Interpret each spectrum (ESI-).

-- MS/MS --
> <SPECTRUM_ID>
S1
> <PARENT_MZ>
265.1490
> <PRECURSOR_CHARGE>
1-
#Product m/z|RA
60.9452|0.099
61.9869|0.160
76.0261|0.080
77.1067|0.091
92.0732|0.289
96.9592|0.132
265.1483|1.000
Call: Ion formula probably C12H25O4S-. Elutes at 652 s. Energy setting: 24.

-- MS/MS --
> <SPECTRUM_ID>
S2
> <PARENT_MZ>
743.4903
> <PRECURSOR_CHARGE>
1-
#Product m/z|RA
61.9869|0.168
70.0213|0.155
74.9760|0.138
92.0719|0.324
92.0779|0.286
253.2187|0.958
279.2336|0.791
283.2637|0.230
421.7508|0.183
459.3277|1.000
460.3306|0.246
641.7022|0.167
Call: The ion is C40H72O10P-. Elutes at 628 s. Energy setting: 24.

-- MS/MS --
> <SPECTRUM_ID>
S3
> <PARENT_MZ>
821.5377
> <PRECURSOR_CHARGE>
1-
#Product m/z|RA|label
59.0478|0.032|
61.9870|0.216|
92.0718|0.041|
105.9914|0.044|
107.0620|0.037|
281.2492|1.000|C18H33O2-
282.2527|0.177|
285.2615|0.070|
329.2491|0.681|C22H33O2-
330.2516|0.137|
420.7983|0.048|
458.6818|0.043|
463.9190|0.056|
661.5190|0.052|
821.5293|0.167|C46H78O10P- (precursor)
Call: Ion formula probably C46H78O10P-. This scan alone may not settle the call. Elutes at 629 s. Energy setting: 24.

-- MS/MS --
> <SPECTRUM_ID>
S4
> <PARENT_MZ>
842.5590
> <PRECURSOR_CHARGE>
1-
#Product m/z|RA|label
61.9872|0.377|
83.0238|0.380|
131.9971|0.288|
255.2338|1.000|C16H31O2-
281.2492|0.484|C18H33O2-
303.2343|0.339|C20H31O2-
319.2281|0.485|C20H31O3-
719.6143|0.320|
729.2617|0.296|
782.5288|0.561|
Call: Ion formula probably C45H81NO11P-. Likely class: Glycerophospholipids. Elutes at 656 s. Energy setting: 24.

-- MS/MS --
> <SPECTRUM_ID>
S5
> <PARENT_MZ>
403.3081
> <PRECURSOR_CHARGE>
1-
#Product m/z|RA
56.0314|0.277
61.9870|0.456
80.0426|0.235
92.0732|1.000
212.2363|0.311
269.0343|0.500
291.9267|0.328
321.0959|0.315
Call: Ion formula probably C22H43O6-. Much of the strong signal is not assigned to this ion. Elutes at 615 s. Energy setting: 24.

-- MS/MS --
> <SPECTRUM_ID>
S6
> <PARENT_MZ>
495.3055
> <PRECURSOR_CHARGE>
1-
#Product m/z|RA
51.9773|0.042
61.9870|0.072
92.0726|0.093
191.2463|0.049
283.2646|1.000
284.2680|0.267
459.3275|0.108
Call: Neutral losses: HCl to 459.3275. Tentative formulas, best first: C32H44ClO2- (score 0.18, explains 47%). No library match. Elutes at 621 s. Energy setting: 24.

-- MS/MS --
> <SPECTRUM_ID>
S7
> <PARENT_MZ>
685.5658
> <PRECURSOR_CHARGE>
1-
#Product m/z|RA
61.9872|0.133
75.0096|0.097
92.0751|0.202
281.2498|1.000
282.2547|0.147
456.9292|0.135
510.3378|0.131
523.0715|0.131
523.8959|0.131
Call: Tentative formulas, best first: C40H77O8- (score 0.24, explains 25%). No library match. Elutes at 562 s. Energy setting: 24.

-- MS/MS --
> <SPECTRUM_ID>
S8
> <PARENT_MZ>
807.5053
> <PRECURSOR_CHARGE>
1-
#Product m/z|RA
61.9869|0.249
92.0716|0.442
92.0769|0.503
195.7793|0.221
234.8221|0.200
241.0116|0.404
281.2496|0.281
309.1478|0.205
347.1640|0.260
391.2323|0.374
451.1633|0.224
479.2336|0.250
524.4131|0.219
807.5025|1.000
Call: Ion formula probably C41H76O13P-. This scan alone may not settle the call. Elutes at 653 s. Energy setting: 24.

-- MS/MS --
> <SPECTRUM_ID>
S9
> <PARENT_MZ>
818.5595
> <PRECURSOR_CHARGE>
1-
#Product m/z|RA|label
70.0645|0.259|
107.1345|0.304|
126.9730|0.283|
220.9998|0.346|
255.2342|0.895|C16H31O2-
281.2498|0.363|C18H33O2-
295.2289|1.000|C18H31O3-
627.5219|0.903|C37H71O7-
639.1188|0.368|
758.5335|0.438|C41H77NO9P- (loss of C2H4O2)
Call: Ion formula probably C43H81NO11P-. Likely class: Glycerophospholipids. Elutes at 647 s. Energy setting: 24.

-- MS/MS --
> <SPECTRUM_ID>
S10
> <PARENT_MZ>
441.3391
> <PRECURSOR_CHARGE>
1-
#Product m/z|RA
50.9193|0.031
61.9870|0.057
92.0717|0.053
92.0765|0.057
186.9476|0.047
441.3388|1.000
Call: Ion formula probably C29H45O3-. Elutes at 626 s. Energy setting: 24.

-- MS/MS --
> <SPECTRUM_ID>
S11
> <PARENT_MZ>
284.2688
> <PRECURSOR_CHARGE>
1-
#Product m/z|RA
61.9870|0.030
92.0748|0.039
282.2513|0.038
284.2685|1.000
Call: The ion is C18H35O2-. The selected precursor is its M+1 isotope peak. Elutes at 618 s. Energy setting: 24.

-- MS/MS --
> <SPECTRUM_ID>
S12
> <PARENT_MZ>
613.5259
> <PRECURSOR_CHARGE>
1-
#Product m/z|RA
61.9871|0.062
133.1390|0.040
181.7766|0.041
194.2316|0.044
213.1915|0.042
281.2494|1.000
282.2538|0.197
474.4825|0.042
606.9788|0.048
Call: Tentative formulas, best first: C37H73O4S- (score 0.12, explains 41%). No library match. Elutes at 560 s. Energy setting: 24.

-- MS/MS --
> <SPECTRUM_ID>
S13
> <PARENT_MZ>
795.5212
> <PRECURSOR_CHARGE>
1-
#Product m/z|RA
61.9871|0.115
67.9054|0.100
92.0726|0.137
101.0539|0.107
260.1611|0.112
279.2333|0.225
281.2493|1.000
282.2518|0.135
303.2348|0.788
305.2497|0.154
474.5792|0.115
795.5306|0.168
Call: The ion is C44H76O10P-. Elutes at 621 s. Energy setting: 24.

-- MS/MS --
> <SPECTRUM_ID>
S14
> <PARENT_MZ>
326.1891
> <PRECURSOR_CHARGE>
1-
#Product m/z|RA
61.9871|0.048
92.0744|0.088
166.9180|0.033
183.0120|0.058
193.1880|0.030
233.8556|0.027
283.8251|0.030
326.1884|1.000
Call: The ion is C18H29O3S-. The selected precursor is its M+1 isotope peak. Elutes at 641 s. Energy setting: 24.

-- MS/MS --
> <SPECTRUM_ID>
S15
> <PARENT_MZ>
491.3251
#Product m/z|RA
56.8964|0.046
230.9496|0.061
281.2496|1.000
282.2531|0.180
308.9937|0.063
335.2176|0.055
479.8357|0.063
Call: Tentative formulas, best first: C25H47O9- (score 0.27, explains 38%). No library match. The spectrum may be mixed. Elutes at 561 s. Energy setting: 24.

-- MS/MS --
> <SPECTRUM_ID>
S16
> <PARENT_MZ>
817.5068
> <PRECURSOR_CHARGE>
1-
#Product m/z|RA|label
92.0747|0.268|
122.0494|0.242|
279.2343|1.000|C18H31O2-
283.2444|0.260|C21H31-
327.2347|0.473|
Call: Ion formula probably C46H74O10P-. Elutes at 595 s. Energy setting: 24.

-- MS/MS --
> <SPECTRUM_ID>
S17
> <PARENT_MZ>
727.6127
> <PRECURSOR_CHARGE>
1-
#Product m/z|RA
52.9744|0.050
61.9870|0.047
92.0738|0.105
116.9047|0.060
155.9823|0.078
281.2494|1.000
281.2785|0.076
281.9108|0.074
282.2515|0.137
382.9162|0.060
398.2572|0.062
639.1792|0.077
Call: Tentative formulas, best first: C43H83O8- (score 0.30, explains 25%). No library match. Elutes at 561 s. Energy setting: 24.

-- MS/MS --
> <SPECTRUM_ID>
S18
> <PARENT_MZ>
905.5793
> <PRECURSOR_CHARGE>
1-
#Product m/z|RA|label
92.0773|0.181|
194.1115|0.148|C15H14-•
241.0130|0.287|C6H10O8P-
252.2010|0.159|
283.2671|0.208|
323.2599|0.395|C20H35O3-
384.7674|0.176|
419.2601|0.263|C28H35O3-
633.5637|0.154|C44H73O2-
905.5803|1.000|C47H86O14P- (precursor)
Call: Ion formula probably C47H86O14P-. Likely class: Glycerophospholipids. Elutes at 625 s. Energy setting: 24.

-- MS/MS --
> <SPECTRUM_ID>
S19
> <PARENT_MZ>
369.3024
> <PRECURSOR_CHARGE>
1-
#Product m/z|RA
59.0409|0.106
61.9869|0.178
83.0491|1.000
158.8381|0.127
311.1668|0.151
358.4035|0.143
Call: The ion is C22H41O4-. The spectrum may be mixed. Elutes at 585 s. Energy setting: 24.

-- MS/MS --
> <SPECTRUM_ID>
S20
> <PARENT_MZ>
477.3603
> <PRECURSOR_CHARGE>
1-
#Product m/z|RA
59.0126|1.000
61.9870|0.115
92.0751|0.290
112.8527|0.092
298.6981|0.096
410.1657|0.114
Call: Ion formula probably C29H49O5-. Elutes at 623 s. Energy setting: 24.

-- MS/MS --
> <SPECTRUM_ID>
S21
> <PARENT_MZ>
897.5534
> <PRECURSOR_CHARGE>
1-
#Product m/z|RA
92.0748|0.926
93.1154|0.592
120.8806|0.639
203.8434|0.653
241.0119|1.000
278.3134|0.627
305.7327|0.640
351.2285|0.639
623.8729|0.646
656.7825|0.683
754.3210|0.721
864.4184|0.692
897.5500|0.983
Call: Tentatively the lipid PI 39:5 (C48H83O13P, [M-H]-). Much of the strong signal is not assigned to this ion. Elutes at 655 s. Energy setting: 24.

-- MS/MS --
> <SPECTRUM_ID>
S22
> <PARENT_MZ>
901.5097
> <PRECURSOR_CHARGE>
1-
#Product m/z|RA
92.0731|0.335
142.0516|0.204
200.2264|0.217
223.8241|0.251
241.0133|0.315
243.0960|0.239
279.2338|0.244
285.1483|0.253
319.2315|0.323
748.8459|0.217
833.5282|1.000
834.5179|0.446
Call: Ion formula probably C44H79NaO15P-. This ion alone may not settle the call. Elutes at 649 s. Energy setting: 24.

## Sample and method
Sample origin: Homo sapiens
Acquired on: Thermo Q Exactive Orbitrap
Study design: Untargeted lipidomics of three human cell types (THP1, K562 and mobilized peripheral blood CD34+ cells) at baseline, focusing on phospholipids relevant to endosomal antiviral immunity. The design compares cell types, each with three replicates, in both ionisation polarities.
Sample metadata: strain: THP1; genotype: IFITM3 overexpression; material: cultured cells; chromatography: Reversed phase; ACQUITY UPLC HSS T3 (150 x 2.1mm,1.8um); group: THP1 Oe-IFITM3
Study: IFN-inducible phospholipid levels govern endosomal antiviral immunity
